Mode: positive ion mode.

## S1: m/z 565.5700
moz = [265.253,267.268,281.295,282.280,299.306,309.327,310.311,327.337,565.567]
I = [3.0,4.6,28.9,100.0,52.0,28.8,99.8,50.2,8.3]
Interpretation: Likely N-[2-(hexadecanoylamino)ethyl]octadecanamide, CCCCCCCCCCCCCCCCCC(=O)NCCNC(=O)CCCCCCCCCCCCCCC or a close isomer (C36H72N2O2, [M+H]+). (p = 0.73). Elutes at 60.9 min.
Ranked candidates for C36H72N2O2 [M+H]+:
N-[2-(hexadecanoylamino)ethyl]octadecanamide, CCCCCCCCCCCCCCCCCC(=O)NCCNC(=O)CCCCCCCCCCCCCCC, p=0.73
none of these, p=0.27
Fragment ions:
267.268 C18H35O+
281.295 C18H37N2+
282.280 C18H36NO+
299.306 C18H39N2O+
309.327 C20H41N2+
310.311 C20H40NO+
327.337 C20H43N2O+
565.567 C36H73N2O2+ (precursor)

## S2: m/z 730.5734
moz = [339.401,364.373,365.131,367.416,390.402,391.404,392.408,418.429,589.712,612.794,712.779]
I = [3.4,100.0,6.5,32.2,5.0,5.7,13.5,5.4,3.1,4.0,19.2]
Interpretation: Tentative composition C41H81NO7P+. Elutes at 60.9 min.

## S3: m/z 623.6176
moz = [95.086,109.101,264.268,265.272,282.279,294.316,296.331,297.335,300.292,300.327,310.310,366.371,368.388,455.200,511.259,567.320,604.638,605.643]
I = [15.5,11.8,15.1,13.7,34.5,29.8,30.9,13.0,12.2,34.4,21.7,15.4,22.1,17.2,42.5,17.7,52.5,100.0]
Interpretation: By mass alone: 109.101 C8H13+, 95.086 C7H11+. Formula: undetermined. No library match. Elutes at 61.0 min.

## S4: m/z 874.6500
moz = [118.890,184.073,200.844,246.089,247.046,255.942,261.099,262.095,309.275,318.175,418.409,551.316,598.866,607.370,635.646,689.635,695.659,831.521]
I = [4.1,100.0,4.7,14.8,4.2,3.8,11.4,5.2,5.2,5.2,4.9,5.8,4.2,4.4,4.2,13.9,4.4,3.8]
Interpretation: Likely the lipid PS 42:1 (C48H92NO10P, [M+H]+). (p = 0.77). Elutes at 61.0 min.
Fragment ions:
184.073 C5H15NO4P+
246.089 C10H17NO4P+
261.099 C11H17O7+
635.646 C46H83+

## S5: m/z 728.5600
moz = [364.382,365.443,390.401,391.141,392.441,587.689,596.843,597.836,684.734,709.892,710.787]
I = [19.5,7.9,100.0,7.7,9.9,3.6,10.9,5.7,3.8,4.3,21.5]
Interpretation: The ion is C41H79NO7P+. This scan alone may not settle the call. Much of the strong signal is not assigned to this ion. Elutes at 61.0 min.

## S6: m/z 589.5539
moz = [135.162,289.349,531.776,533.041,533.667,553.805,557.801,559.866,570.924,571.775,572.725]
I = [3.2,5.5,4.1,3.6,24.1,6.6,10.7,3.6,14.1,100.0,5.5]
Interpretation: Likely inorganic or metal-containing ion. (p = 0.65). Elutes at 61.2 min.

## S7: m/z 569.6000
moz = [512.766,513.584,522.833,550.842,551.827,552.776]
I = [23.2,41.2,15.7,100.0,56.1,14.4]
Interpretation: Likely inorganic or metal-containing ion. (p = 0.65). Elutes at 61.2 min.

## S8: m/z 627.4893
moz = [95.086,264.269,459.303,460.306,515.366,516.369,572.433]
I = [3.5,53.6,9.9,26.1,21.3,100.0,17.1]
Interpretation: The ion is C40H68O3P+. This scan alone may not settle the call. Elutes at 61.3 min.

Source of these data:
Organism: Homo sapiens
Instrument: LTQ Orbitrap Velos
Study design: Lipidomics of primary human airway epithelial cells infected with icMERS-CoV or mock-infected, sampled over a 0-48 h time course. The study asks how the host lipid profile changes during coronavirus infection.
Time: 12 h
Material: primary human airway epithelial cells
Treatment: icMERS-CoV infection
Method: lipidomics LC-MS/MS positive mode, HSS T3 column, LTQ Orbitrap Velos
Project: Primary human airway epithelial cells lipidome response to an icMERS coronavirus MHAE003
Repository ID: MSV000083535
